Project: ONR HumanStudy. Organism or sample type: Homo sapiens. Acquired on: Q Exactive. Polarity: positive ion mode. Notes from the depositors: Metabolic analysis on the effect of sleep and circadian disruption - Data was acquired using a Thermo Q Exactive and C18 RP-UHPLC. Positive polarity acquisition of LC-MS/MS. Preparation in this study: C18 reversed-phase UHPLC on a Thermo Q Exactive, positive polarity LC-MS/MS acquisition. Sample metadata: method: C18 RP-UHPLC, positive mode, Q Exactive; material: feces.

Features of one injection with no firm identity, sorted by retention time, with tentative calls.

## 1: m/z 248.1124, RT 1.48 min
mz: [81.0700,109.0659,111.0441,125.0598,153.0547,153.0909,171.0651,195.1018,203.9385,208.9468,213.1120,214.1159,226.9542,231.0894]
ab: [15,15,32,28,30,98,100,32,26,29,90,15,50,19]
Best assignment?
Ion formula probably C10H18NO6+. This ion alone may not settle the call.
Peaks: 81.0700: C6H9+; 109.0659: C7H9O+; 111.0441: C6H7O2+; 125.0598: C7H9O2+; 153.0547: C8H9O3+ (C2H9NO3 lost); 171.0651: C8H11O4+ (C2H7NO2 lost)

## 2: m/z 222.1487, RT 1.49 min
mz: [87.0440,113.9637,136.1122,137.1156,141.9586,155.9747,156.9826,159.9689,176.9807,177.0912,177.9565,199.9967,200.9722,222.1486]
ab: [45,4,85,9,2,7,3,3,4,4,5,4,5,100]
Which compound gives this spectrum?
Ion formula probably C13H20NO2+. This scan alone may not settle the call.
Peaks: 87.0440: C4H7O2+; 136.1122: C9H14N+ (C4H6O2 lost); 177.0912: C11H13O2+ (C2H7N lost); 222.1486: precursor

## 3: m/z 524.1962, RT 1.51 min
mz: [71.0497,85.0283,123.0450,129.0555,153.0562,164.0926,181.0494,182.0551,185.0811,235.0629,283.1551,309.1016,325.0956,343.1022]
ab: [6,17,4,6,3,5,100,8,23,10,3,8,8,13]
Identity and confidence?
Likely formula C21H30O14 ([M+NH4]+, ion C21H34NO14+).
Peaks: 71.0497: C4H7O+; 85.0283: C4H5O2+; 129.0555: C6H9O3+; 164.0926: C6H14NO4+; 181.0494: C9H9O4+; 185.0811: C9H13O4+; 343.1022: C15H19O9+

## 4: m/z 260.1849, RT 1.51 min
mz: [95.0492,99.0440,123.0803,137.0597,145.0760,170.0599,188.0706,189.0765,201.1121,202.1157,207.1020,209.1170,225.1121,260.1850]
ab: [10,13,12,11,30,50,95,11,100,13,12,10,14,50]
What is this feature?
Losses from the precursor: C3H9N to 201.1121.

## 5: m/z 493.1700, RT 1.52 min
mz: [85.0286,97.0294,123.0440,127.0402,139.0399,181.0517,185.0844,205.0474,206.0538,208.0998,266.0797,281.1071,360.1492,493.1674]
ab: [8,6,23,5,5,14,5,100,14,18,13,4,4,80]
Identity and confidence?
Ion formula probably C22H30NaO11+. This scan alone may not settle the call.
Ranked candidates for C22H30O11 [M+Na]+: COc1cc(C(O)C(CO)Oc2c(OC)cc(C(O)C(O)CO)cc2OC)cc(OC)c1O (in silico), p=10%; other, p=90%
Peaks: 85.0286: C4H5O2+; 97.0294: C5H5O2+; 123.0440: C7H7O2+; 139.0399: C7H7O3+; 205.0474: C9H10NaO4+; 206.0538: C9H11NaO4+•; 266.0797: C13H14O6+•; 493.1674: precursor

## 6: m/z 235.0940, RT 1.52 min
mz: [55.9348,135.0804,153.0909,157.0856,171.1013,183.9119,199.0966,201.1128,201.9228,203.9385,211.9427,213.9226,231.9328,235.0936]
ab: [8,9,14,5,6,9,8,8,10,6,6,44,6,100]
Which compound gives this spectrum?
Likely formula C11H16O4 ([M+Na]+, ion C11H16NaO4+).

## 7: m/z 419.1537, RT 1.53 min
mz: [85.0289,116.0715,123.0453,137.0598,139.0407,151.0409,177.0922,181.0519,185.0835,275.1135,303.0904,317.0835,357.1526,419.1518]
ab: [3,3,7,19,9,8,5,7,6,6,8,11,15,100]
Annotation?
Small ions: 116.0715 C5H10NO2+, 85.0289 C4H5O2+.

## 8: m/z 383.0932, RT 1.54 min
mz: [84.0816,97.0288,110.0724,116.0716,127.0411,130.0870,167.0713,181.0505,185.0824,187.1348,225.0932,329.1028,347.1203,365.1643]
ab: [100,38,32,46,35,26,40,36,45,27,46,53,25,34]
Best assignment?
Small ions: 130.0870 C6H12NO2+, 116.0716 C5H10NO2+, 84.0816 C5H10N+.

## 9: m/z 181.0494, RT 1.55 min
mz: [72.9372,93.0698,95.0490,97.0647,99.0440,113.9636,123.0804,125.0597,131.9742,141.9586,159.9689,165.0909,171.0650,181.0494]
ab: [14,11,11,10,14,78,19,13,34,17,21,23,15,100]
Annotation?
Composition C9H9O4+; not identified further. Some main peaks are unassigned, so the spectrum may be mixed.

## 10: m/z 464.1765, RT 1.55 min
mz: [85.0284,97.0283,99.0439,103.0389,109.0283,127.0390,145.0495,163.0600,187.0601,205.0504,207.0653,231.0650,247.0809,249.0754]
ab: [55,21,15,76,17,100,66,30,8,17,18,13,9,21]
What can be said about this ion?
[M+NH4]+ of C19H26O12; a weak lead is COc1cc(OC2OC(COC(=O)CC(C)(O)CC(=O)O)C(O)C(O)C2O)ccc1O or something close to it.
Ranked candidates for C19H26O12 [M+NH4]+: COc1cc(OC2OC(COC(=O)CC(C)(O)CC(=O)O)C(O)C(O)C2O)ccc1O, p=28%; other, p=72%
Peaks: 85.0284: C4H5O2+; 97.0283: C5H5O2+; 99.0439: C5H7O2+; 103.0389: C4H7O3+; 109.0283: C6H5O2+; 127.0390: C6H7O3+; 145.0495: C6H9O4+; 163.0600: C6H11O5+; 187.0601: C8H11O5+; 205.0504: C11H9O4+; 207.0653: C11H11O4+; 231.0650: C13H11O4+; 247.0809: C10H15O7+; 249.0754: C13H13O5+

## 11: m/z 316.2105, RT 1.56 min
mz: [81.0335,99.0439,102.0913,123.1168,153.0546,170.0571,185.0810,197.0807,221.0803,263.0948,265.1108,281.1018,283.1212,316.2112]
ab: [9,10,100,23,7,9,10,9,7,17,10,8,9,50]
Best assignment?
Ion formula probably C16H30NO5+. This scan alone may not settle the call.
Peaks: 81.0335: C5H5O+; 99.0439: C5H7O2+; 102.0913: C5H12NO+; 123.1168: C9H15+; 153.0546: C8H9O3+; 185.0810: C9H13O4+; 316.2112: precursor

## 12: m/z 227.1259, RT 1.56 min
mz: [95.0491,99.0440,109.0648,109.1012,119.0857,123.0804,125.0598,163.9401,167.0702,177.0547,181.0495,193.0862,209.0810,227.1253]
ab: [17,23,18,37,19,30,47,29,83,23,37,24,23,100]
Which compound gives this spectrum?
Small ions: 109.1012 C8H13+.

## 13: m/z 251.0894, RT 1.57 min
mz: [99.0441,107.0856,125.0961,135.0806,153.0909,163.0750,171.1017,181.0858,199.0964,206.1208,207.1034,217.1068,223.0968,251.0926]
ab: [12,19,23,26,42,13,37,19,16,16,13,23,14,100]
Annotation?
Small ions: 107.0856 C8H11+.

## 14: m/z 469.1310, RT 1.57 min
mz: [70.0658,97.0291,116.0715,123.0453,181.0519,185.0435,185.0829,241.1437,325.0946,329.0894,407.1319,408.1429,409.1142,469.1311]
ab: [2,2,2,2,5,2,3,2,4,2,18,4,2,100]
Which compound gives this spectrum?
Small ions: 116.0715 C5H10NO2+, 97.0291 C5H5O2+, 70.0658 C4H8N+.

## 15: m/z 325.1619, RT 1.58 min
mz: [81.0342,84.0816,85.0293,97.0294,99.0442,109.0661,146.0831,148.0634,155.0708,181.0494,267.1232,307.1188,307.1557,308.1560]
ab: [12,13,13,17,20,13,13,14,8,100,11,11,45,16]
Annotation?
Small ions: 155.0708 C8H11O3+, 97.0294 C5H5O2+, 85.0293 C4H5O2+, 84.0816 C5H10N+, 81.0342 C5H5O+.

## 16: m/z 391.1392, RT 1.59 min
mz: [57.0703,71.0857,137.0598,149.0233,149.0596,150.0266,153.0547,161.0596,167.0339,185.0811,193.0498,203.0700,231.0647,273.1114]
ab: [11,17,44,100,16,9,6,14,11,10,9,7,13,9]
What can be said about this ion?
Reads as calcium adduct ion (CaC14H27N2O8+).

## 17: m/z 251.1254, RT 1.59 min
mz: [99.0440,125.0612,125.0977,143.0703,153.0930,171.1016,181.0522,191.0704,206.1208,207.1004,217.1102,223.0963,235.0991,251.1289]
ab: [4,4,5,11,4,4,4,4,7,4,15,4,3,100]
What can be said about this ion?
Unassigned.

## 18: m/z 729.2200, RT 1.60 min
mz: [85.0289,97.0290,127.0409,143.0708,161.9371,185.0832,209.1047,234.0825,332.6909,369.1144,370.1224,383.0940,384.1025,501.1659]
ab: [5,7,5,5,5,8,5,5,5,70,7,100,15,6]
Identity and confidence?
Small ions: 143.0708 C7H11O3+, 97.0290 C5H5O2+, 85.0289 C4H5O2+.

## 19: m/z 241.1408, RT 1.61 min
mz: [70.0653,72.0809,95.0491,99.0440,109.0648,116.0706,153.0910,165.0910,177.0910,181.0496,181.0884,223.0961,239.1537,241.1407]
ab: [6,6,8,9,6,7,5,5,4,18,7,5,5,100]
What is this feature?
Small ions: 72.0809 C4H10N+, 70.0653 C4H8N+.

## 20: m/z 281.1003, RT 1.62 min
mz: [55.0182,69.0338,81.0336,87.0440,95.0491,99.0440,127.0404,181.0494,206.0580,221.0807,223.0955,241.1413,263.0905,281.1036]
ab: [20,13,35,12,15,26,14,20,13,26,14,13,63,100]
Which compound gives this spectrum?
Ion formula probably C14H17O6+. This scan alone may not settle the call.
Peaks: 55.0182: C3H3O+; 69.0338: C4H5O+; 81.0336: C5H5O+; 87.0440: C4H7O2+; 95.0491: C6H7O+; 99.0440: C5H7O2+; 181.0494: C9H9O4+; 206.0580: C11H10O4+•; 221.0807: C12H13O4+ (C2H4O2 lost); 223.0955: C12H15O4+ (C2H2O2 lost); 263.0905: C14H15O5+ (H2O lost); 281.1036: precursor

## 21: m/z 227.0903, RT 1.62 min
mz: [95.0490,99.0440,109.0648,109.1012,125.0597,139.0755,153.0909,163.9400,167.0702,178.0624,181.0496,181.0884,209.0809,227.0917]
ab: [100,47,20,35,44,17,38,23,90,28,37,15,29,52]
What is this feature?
Ion formula probably C11H15O5+. This scan alone may not settle the call.
Peaks: 95.0490: C6H7O+; 99.0440: C5H7O2+; 109.0648: C7H9O+; 109.1012: C8H13+; 125.0597: C7H9O2+; 139.0755: C8H11O2+ (C3H4O3 lost); 167.0702: C9H11O3+ (C2H4O2 lost); 178.0624: C10H10O3+•; 181.0496: C9H9O4+ (C2H6O lost); 209.0809: C11H13O4+ (H2O lost); 227.0917: precursor

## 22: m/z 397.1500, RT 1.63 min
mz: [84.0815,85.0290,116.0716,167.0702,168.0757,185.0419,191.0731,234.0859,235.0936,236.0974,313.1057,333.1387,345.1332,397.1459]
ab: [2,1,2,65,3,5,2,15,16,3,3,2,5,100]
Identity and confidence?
[M+Na]+ of C17H26O9; a weak lead is Dihydrosyringin, COc1cc(CCCO)cc(OC)c1OC1OC(CO)C(O)C(O)C1O or something close to it.
Ranked candidates for C17H26O9 [M+Na]+: Dihydrosyringin, COc1cc(CCCO)cc(OC)c1OC1OC(CO)C(O)C(O)C1O, p=41%; other, p=59%
Peaks: 167.0702: C9H11O3+; 185.0419: C6H10NaO5+; 234.0859: C11H15NaO4+•; 235.0936: C11H16NaO4+; 397.1459: precursor

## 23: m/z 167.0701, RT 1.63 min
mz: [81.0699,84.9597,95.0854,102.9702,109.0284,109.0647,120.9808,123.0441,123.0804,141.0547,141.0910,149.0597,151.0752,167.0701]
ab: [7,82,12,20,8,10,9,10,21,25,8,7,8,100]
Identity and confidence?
Likely formula C9H10O3 ([M+H]+, ion C9H11O3+).

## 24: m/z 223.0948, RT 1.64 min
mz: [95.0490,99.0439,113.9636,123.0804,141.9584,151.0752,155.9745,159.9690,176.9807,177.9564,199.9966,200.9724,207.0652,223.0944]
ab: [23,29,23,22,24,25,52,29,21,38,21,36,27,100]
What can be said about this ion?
Ion formula probably C10H16NaO4+. This scan alone may not settle the call.

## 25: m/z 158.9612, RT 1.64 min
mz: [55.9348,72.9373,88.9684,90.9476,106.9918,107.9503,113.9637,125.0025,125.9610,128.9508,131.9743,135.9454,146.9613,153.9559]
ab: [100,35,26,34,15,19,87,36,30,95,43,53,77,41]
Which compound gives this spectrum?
Likely inorganic or metal-containing ion.

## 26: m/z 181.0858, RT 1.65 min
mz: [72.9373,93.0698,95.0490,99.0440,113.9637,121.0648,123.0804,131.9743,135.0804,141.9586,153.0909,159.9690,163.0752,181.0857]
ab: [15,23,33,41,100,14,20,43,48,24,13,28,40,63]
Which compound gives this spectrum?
Ion formula probably C10H13O3+.
Peaks: 93.0698: C7H9+ (C3H4O3 lost); 95.0490: C6H7O+ (C4H6O2 lost); 99.0440: C5H7O2+ (C5H6O lost); 121.0648: C8H9O+ (C2H4O2 lost); 163.0752: C10H11O2+ (H2O lost); 181.0857: precursor

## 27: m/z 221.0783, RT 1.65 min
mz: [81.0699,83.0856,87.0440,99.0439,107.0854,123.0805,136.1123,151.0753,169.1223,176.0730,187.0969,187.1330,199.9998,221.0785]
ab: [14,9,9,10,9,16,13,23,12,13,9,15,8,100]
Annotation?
Composition C10H14NaO4+; not identified further. This scan alone may not settle the call.

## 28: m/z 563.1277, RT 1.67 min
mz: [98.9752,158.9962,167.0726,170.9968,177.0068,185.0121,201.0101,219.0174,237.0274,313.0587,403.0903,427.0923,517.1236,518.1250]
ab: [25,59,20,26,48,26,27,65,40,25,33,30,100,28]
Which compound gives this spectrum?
Losses from the precursor: CH2O2 to 517.1236.

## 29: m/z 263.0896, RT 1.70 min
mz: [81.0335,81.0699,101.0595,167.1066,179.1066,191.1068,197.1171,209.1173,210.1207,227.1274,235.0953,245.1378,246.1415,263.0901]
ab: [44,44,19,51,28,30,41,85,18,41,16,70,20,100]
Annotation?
Losses from the precursor: CO to 235.0953. Small ions: 81.0699 C6H9+.
